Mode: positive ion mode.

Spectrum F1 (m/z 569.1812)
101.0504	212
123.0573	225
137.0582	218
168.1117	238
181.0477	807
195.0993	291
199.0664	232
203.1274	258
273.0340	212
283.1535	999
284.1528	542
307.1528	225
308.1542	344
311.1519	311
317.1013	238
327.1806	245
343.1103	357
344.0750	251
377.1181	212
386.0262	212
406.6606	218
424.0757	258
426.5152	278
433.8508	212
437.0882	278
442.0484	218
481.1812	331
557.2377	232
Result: Tentative composition C26H33O14+. This scan alone may not settle the call. It comes off at 2.5 min.

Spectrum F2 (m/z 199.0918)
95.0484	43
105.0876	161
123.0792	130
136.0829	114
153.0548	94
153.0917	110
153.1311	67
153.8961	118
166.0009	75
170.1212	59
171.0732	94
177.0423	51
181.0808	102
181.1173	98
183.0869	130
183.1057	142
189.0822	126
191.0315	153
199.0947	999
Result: Precursor loses H2O to 181.0808. Composition C8H16NaO4+; not identified further. Another ion of the same compound would help confirm this. It comes off at 2.7 min.

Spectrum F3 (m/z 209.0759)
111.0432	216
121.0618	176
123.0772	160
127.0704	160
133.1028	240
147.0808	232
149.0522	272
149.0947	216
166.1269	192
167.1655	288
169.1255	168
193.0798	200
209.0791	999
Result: Precursor loses C3H2O3 to 123.0772. Tentative composition C9H14NaO4+. Another ion of the same compound would help confirm this. It comes off at 2.5 min.

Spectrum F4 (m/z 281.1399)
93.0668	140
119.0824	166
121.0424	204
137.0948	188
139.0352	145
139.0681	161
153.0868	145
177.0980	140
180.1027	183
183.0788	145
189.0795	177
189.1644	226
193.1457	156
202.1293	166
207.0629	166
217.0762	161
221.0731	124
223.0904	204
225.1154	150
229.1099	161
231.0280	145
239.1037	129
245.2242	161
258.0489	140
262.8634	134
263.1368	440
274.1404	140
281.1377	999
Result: Tentative composition C15H21O5+. This scan alone may not settle the call. Some main peaks are unassigned, so the spectrum may be mixed. It comes off at 2.7 min.

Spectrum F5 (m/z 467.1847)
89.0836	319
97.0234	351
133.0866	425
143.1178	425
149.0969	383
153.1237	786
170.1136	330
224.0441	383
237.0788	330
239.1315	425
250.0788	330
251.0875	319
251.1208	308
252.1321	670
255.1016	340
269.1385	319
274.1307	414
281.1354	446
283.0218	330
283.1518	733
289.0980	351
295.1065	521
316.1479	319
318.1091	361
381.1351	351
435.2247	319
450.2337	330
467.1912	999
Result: Tentative composition C21H32NaO10+. Another ion of the same compound would help confirm this. It comes off at 2.6 min.

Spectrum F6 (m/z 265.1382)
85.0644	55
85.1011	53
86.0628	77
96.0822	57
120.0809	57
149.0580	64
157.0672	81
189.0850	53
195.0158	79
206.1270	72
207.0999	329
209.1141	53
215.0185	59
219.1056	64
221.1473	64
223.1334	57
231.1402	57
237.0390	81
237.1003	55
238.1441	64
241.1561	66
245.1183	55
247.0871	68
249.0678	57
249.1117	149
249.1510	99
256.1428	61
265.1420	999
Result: Precursor loses CO2 to 221.1473. Fragments with one fitting formula: 96.0822 C6H10N+, 85.1011 C6H13+. It comes off at 2.7 min.

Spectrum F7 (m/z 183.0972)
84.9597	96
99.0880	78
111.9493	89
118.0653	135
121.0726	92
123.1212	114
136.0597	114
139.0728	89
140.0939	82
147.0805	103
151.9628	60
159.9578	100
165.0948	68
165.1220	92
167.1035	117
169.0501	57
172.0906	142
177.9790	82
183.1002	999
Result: Composition C8H16NaO3+; not identified further. Another ion of the same compound would help confirm this. It comes off at 2.7 min.

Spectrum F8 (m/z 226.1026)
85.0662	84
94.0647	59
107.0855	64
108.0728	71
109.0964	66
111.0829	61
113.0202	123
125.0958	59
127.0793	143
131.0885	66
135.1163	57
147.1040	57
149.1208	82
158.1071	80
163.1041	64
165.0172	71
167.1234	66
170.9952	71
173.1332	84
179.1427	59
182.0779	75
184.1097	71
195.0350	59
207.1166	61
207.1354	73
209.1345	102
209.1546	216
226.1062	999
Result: Composition C9H17NNaO4+; not identified further. Another ion of the same compound would help confirm this. It comes off at 2.6 min.

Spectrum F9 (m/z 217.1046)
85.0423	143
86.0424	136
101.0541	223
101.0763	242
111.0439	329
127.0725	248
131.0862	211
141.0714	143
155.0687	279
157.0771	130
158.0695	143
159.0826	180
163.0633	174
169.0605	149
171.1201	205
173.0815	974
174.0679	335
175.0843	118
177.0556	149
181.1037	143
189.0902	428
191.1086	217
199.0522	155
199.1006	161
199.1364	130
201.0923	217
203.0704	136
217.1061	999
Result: Tentative composition C9H14N4NaO+. This scan alone may not settle the call. Some main peaks are unassigned, so the spectrum may be mixed. It comes off at 2.7 min.

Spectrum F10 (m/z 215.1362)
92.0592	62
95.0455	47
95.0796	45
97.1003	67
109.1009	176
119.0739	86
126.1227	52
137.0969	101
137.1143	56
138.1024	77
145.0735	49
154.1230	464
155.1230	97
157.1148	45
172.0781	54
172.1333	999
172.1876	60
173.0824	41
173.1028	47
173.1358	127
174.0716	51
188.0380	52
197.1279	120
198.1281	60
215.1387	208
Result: C10H19N2O3+; most likely C10H18N2O3 as [M+H]+. No structure assigned. This scan alone may not settle the call. It comes off at 2.6 min.
Structure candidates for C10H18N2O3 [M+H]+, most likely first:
Dethiobiotin, CC1NC(=O)NC1CCCCCC(=O)O, p=35%
2-[1-[(carbamoylamino)methyl]cyclohexyl]acetic acid, NC(=O)NCC1(CC(=O)O)CCCCC1, p=14%
none of these, p=51%

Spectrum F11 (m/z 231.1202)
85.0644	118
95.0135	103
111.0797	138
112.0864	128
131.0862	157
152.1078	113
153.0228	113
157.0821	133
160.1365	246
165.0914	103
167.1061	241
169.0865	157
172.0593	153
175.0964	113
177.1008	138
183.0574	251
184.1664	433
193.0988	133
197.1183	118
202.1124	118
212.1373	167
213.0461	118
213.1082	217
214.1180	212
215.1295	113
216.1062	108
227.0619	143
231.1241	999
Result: Precursor loses H2O to 213.1082, CH2O2 + H2O to 167.1061, C6H10O4 to 85.0644. Tentative composition C11H19O5+. This scan alone may not settle the call. It comes off at 2.6 min.

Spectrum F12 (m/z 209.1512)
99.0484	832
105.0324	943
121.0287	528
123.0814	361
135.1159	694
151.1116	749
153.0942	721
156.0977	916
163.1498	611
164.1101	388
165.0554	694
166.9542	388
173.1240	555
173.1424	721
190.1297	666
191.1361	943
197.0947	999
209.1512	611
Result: Composition C13H21O2+; not identified further. This scan alone may not settle the call. It comes off at 2.7 min.

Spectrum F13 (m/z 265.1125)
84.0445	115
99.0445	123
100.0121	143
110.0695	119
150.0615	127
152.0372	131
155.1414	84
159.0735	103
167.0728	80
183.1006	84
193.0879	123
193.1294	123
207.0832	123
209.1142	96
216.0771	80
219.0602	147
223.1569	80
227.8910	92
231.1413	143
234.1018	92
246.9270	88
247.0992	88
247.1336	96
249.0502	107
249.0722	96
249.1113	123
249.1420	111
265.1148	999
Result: Tentative composition C11H18N2NaO4+. Another ion of the same compound would help confirm this. It comes off at 2.4 min.

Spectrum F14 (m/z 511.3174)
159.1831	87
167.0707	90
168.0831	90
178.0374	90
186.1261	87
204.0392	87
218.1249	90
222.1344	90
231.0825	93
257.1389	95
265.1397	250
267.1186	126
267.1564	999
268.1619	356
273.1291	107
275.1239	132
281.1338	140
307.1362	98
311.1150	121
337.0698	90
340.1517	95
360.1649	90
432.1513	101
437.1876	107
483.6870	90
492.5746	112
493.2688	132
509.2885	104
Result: Tentative composition C26H48NaO8+. This scan alone may not settle the call. It comes off at 2.7 min.

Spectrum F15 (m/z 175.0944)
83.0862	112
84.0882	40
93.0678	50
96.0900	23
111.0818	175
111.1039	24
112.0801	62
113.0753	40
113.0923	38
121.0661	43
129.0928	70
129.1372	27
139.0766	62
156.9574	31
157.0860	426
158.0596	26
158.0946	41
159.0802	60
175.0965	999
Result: Fragments: 157.0860 C8H13O3+, 139.0766 C8H11O2+, 129.0928 C7H13O2+, 121.0661 C8H9O+, 111.0818 C7H11O+, 83.0862 C6H11+. Tentatively Suberic acid, O=C(O)CCCCCCC(=O)O (C8H14O4, [M+H]+). It comes off at 2.7 min.
Structure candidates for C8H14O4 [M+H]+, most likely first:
Suberic acid, O=C(O)CCCCCCC(=O)O, p=58%
none of these, p=42%

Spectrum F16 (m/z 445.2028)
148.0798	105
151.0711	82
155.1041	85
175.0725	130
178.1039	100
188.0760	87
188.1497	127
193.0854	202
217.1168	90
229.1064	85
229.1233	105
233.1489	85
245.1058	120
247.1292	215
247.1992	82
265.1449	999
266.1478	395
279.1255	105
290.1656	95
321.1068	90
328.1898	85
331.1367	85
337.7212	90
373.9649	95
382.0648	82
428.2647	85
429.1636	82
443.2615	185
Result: C21H33O10+; most likely C21H32O10 as [M+H]+. No structure assigned. This scan alone may not settle the call. It comes off at 2.6 min.
Structure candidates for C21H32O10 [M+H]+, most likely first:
dihydrophaseic acid 4-O-glucoside, CC(C=CC1(O)C2(C)COC1(C)CC(OC1OC(CO)C(O)C(O)C1O)C2)=CC(=O)O, p=25%
none of these, p=75%

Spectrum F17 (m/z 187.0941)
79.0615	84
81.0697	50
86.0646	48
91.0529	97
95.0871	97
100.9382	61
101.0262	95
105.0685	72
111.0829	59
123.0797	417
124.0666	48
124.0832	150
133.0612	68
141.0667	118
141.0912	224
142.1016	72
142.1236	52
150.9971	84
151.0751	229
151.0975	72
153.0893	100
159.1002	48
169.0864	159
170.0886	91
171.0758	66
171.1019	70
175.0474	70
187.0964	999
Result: Precursor loses CO to 159.1002, 3 H2O to 133.0612, CH2O2 + H2O to 123.0797. Composition C9H15O4+; not identified further. This scan alone may not settle the call. It comes off at 2.4 min.

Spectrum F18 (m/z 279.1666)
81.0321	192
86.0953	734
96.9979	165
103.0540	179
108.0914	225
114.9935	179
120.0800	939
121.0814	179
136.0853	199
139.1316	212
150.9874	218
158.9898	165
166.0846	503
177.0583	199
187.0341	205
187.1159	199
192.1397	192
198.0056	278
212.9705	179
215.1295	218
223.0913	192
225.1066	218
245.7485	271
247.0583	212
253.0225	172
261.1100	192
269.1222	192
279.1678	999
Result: Composition C15H23N2O3+; not identified further. This scan alone may not settle the call. It comes off at 2.7 min.

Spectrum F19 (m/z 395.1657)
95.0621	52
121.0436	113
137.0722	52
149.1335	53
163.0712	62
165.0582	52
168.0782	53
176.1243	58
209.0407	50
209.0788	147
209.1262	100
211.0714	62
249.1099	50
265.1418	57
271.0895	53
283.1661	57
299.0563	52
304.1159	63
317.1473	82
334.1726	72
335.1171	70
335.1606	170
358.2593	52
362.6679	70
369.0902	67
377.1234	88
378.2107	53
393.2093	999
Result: Fragments with one fitting formula: 149.1335 C11H17+, 95.0621 C5H7N2+. It comes off at 2.5 min.

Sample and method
Organism: Homo sapiens
MS platform: maXis
Run details: method: reverse phase C18, positive ESI, Maxis Impact II; time: Week 4; material: skin swab, upper back; clinical group: healthy
Title: Lululemon clothes study
